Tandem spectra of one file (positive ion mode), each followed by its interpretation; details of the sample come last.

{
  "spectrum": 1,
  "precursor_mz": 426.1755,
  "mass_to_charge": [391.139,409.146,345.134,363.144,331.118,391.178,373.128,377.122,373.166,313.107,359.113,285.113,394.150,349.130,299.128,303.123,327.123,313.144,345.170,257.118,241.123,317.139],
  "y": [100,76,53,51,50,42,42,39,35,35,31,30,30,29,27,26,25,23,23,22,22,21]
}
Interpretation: Composition C20H28NO9+; not identified further. Confidence 1.00. RT 303 s.
Peaks:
m/z 241.123 C16H17O2+
m/z 257.118 C16H17O3+
m/z 285.113 C17H17O4+
m/z 299.128 C18H19O4+
m/z 303.123 C17H19O5+
m/z 313.107 C18H17O5+
m/z 313.144 C19H21O4+
m/z 317.139 C18H21O5+
m/z 327.123 C19H19O5+
m/z 331.118 C18H19O6+
m/z 345.134 C19H21O6+
m/z 349.130 C18H21O7+
m/z 359.113 C19H19O7+
m/z 363.144 C19H23O7+

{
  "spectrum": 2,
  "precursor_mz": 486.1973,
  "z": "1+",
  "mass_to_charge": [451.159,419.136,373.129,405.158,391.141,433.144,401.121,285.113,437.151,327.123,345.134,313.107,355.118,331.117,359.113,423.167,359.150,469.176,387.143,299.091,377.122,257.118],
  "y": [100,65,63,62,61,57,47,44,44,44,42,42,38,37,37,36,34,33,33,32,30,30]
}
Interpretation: Likely formula C22H28O11 ([M+NH4]+, ion C22H32NO11+). Confidence 0.97. RT 301 s.
Peaks:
m/z 257.118 C16H17O3+
m/z 327.123 C19H19O5+
m/z 345.134 C19H21O6+
m/z 355.118 C20H19O6+
m/z 359.113 C19H19O7+
m/z 359.150 C20H23O6+
m/z 373.129 C20H21O7+
m/z 391.141 C20H23O8+
m/z 419.136 C21H23O9+
m/z 423.167 C21H27O9+

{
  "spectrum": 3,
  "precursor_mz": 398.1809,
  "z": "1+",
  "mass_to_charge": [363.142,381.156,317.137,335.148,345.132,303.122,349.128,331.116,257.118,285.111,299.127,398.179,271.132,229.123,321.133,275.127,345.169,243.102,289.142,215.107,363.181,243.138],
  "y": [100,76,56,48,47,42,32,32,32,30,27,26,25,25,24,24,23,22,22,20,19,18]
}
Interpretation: Composition C19H28NO8+; not identified further. This scan alone may not settle the call. RT 312 s.

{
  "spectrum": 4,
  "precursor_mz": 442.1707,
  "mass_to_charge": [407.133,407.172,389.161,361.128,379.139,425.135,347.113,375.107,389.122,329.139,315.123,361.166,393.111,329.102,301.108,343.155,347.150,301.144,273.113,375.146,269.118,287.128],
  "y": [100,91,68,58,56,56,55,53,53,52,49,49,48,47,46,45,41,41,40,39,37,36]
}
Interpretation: Likely formula C20H24O10 ([M+NH4]+, ion C20H28NO10+). Confidence 0.97. RT 304 s.
Peaks:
m/z 269.118 C17H17O3+
m/z 273.113 C16H17O4+
m/z 287.128 C17H19O4+
m/z 301.108 C17H17O5+
m/z 301.144 C18H21O4+
m/z 315.123 C18H19O5+
m/z 329.102 C18H17O6+
m/z 329.139 C19H21O5+
m/z 347.113 C18H19O7+
m/z 347.150 C19H23O6+
m/z 361.128 C19H21O7+
m/z 379.139 C19H23O8+

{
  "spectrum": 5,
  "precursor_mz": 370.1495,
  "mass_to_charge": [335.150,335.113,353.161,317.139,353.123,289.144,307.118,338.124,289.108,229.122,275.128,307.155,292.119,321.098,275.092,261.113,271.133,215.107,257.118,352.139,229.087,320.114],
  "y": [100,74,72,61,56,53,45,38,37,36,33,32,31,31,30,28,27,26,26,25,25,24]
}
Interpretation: Composition C17H24NO8+; not identified further. Confidence 0.99. RT 295 s.
Peaks:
m/z 215.107 C14H15O2+
m/z 229.087 C14H13O3+
m/z 229.122 C15H17O2+
m/z 257.118 C16H17O3+
m/z 261.113 C15H17O4+
m/z 275.092 C15H15O5+
m/z 275.128 C16H19O4+
m/z 289.108 C16H17O5+
m/z 292.119 C15H18NO5+
m/z 307.118 C16H19O6+
m/z 320.114 C16H18NO6+
m/z 321.098 C16H17O7+
m/z 335.113 C17H19O7+
m/z 338.124 C16H20NO7+
m/z 353.123 C17H21O8+

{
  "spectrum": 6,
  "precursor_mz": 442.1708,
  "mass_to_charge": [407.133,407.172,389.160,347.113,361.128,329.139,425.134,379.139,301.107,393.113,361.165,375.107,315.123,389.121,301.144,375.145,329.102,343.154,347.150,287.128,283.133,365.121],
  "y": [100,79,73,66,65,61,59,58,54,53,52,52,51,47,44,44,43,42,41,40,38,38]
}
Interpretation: Likely formula C20H24O10 ([M+NH4]+, ion C20H28NO10+). RT 310 s.

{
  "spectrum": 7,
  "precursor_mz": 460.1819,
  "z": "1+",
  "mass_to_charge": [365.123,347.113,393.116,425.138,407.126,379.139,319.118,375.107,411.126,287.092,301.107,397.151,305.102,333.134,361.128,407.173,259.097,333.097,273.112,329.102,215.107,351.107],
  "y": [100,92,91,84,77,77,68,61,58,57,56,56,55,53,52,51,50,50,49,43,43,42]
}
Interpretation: Likely formula C20H26O11 ([M+NH4]+, ion C20H30NO11+). RT 292 s.

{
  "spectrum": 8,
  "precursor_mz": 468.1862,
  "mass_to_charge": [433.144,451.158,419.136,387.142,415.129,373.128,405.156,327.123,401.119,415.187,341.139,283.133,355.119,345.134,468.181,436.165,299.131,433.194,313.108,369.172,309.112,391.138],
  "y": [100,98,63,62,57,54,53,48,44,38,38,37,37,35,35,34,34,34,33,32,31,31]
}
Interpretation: Tentative composition C22H30NO10+. RT 305 s.

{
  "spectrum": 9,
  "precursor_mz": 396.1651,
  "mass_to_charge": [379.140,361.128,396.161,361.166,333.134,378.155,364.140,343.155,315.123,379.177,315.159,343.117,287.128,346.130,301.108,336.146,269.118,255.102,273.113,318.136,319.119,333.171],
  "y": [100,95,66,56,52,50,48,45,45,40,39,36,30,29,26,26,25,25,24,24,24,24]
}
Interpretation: Losses from the precursor: NH3 to 379.140, H2O to 378.155, CH4O to 364.140, H2O + NH3 to 361.128. RT 297 s.

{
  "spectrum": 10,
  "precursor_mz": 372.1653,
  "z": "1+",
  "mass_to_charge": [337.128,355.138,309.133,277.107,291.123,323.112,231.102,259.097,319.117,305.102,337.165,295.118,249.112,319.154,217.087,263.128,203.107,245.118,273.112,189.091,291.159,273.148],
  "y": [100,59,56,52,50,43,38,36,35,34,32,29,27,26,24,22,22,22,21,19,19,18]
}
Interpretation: Likely formula C17H22O8 ([M+NH4]+, ion C17H26NO8+). Confidence 0.99. RT 306 s.
Peaks:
m/z 189.091 C12H13O2+
m/z 203.107 C13H15O2+
m/z 231.102 C14H15O3+
m/z 245.118 C15H17O3+
m/z 249.112 C14H17O4+
m/z 259.097 C15H15O4+
m/z 263.128 C15H19O4+
m/z 273.112 C16H17O4+
m/z 277.107 C15H17O5+
m/z 291.123 C16H19O5+
m/z 295.118 C15H19O6+

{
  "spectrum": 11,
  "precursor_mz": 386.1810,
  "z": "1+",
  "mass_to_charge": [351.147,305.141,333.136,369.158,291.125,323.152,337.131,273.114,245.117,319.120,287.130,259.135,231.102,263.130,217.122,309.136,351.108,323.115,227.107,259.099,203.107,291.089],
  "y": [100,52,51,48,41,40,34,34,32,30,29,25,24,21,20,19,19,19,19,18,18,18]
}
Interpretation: Likely formula C18H24O8 ([M+NH4]+, ion C18H28NO8+). RT 309 s.

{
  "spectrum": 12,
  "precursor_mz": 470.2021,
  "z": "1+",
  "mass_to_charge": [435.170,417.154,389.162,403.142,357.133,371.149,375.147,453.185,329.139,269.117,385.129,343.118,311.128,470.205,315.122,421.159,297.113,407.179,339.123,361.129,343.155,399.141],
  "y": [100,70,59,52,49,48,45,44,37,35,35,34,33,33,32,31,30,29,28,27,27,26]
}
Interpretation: Composition C22H32NO10+; not identified further. Confidence 0.97. RT 309 s.
Peaks:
m/z 311.128 C19H19O4+
m/z 329.139 C19H21O5+
m/z 339.123 C20H19O5+
m/z 343.118 C19H19O6+
m/z 343.155 C20H23O5+
m/z 357.133 C20H21O6+
m/z 361.129 C19H21O7+
m/z 371.149 C21H23O6+
m/z 385.129 C21H21O7+
m/z 389.162 C21H25O7+
m/z 403.142 C21H23O8+
m/z 407.179 C17H29NO10+•
m/z 470.205 precursor

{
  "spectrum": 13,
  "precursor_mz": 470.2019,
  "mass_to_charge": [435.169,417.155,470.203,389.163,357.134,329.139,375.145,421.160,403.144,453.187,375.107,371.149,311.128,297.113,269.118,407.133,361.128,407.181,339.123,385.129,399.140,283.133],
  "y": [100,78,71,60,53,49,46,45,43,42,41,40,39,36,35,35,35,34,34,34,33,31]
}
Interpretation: Composition C22H32NO10+; not identified further. RT 303 s.

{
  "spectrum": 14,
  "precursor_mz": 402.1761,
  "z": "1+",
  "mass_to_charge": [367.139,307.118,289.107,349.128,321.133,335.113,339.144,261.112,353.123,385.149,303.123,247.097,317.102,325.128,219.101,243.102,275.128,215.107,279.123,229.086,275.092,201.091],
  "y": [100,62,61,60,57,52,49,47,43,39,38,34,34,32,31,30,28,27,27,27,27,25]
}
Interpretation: Likely formula C18H24O9 ([M+NH4]+, ion C18H28NO9+). Confidence 0.96. RT 296 s.
Peaks:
m/z 201.091 C13H13O2+
m/z 215.107 C14H15O2+
m/z 243.102 C15H15O3+
m/z 261.112 C15H17O4+
m/z 275.092 C15H15O5+
m/z 275.128 C16H19O4+
m/z 289.107 C16H17O5+
m/z 303.123 C17H19O5+
m/z 317.102 C17H17O6+
m/z 321.133 C17H21O6+
m/z 325.128 C16H21O7+
m/z 335.113 C17H19O7+
m/z 339.144 C17H23O7+

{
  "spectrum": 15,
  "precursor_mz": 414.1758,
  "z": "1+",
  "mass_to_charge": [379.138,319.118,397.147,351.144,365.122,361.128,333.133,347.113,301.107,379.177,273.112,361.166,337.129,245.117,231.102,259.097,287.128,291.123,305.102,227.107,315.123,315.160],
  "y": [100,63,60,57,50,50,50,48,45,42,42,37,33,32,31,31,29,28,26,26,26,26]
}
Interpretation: Likely formula C19H24O9 ([M+NH4]+, ion C19H28NO9+). Confidence 0.98. RT 312 s.
Peaks:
m/z 227.107 C15H15O2+
m/z 231.102 C14H15O3+
m/z 245.117 C15H17O3+
m/z 273.112 C16H17O4+
m/z 287.128 C17H19O4+
m/z 291.123 C16H19O5+
m/z 301.107 C17H17O5+
m/z 305.102 C16H17O6+
m/z 315.123 C18H19O5+
m/z 319.118 C17H19O6+
m/z 333.133 C18H21O6+
m/z 337.129 C17H21O7+
m/z 347.113 C18H19O7+
m/z 351.144 C18H23O7+

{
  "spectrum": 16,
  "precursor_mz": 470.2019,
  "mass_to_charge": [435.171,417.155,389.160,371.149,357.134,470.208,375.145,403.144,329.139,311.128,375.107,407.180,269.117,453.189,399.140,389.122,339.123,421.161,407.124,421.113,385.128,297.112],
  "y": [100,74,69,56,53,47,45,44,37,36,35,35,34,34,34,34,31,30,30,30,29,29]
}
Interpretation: Composition C22H32NO10+; not identified further. RT 297 s.

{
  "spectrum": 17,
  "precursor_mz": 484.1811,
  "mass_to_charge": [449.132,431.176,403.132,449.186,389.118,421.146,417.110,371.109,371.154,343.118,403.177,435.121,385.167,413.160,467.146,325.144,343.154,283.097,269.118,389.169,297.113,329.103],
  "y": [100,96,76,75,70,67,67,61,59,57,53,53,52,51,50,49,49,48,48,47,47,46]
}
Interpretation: Tentative composition C22H30NO11+. RT 308 s.

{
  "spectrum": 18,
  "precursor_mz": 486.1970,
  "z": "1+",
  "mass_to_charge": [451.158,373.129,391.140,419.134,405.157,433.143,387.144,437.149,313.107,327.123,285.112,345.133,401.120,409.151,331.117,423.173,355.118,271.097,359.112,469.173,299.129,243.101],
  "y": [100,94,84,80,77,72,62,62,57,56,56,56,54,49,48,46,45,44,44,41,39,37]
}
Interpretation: Composition C22H32NO11+; not identified further. RT 308 s.

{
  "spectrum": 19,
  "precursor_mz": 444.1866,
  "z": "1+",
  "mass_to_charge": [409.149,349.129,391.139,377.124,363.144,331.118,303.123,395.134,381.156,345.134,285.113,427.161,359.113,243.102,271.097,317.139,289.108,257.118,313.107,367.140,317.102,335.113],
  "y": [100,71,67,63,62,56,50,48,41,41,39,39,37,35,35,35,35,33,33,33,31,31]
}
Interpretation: Likely formula C20H26O10 ([M+NH4]+, ion C20H30NO10+). Confidence 0.98. RT 302 s.
Peaks:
m/z 243.102 C15H15O3+
m/z 285.113 C17H17O4+
m/z 303.123 C17H19O5+
m/z 313.107 C18H17O5+
m/z 317.102 C17H17O6+
m/z 317.139 C18H21O5+
m/z 331.118 C18H19O6+
m/z 335.113 C17H19O7+
m/z 345.134 C19H21O6+
m/z 349.129 C18H21O7+
m/z 359.113 C19H19O7+
m/z 363.144 C19H23O7+
m/z 367.140 C18H23O8+
m/z 377.124 C19H21O8+
m/z 381.156 C19H25O8+
m/z 395.134 C19H23O9+
m/z 427.161 C20H27O10+

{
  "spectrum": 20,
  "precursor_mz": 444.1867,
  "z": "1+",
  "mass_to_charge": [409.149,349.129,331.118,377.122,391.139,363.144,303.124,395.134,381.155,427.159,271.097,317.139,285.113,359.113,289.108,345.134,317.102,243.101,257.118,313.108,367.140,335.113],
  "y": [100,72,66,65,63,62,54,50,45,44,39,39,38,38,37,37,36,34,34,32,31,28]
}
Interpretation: Likely formula C20H26O10 ([M+NH4]+, ion C20H30NO10+). Confidence 0.97. RT 308 s.
Peaks:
m/z 285.113 C17H17O4+
m/z 303.124 C17H19O5+
m/z 313.108 C18H17O5+
m/z 317.102 C17H17O6+
m/z 317.139 C18H21O5+
m/z 331.118 C18H19O6+
m/z 335.113 C17H19O7+
m/z 345.134 C19H21O6+
m/z 349.129 C18H21O7+
m/z 359.113 C19H19O7+
m/z 363.144 C19H23O7+
m/z 367.140 C18H23O8+
m/z 381.155 C19H25O8+
m/z 391.139 C20H23O8+
m/z 395.134 C19H23O9+

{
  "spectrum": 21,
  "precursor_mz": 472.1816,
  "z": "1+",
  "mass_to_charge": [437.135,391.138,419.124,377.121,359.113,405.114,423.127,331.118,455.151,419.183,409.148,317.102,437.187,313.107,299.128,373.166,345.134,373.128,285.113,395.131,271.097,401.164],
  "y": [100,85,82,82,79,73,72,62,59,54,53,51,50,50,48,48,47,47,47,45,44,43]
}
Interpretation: Composition C21H30NO11+; not identified further. RT 292 s.

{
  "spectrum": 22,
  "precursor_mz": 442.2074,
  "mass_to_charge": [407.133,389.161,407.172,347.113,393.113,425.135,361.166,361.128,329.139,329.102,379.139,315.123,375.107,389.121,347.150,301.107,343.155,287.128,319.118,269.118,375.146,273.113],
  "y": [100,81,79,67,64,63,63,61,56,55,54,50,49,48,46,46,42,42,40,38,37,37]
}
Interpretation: Likely formula C21H28O9 ([M+NH4]+, ion C21H32NO9+). Confidence 0.97. RT 307 s.
Peaks:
m/z 315.123 C18H19O5+
m/z 329.102 C18H17O6+
m/z 329.139 C19H21O5+
m/z 343.155 C20H23O5+
m/z 347.113 C18H19O7+
m/z 347.150 C19H23O6+
m/z 361.166 C20H25O6+
m/z 375.146 C20H23O7+
m/z 389.161 C21H25O7+
m/z 407.172 C21H27O8+

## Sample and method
Source given for the study: environmental samples
Mass spectrometer: Q Exactive
Preparation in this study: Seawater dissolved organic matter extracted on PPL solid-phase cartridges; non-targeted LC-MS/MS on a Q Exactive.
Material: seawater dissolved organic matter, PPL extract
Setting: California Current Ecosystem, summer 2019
Extract: PPL solid-phase extraction
Data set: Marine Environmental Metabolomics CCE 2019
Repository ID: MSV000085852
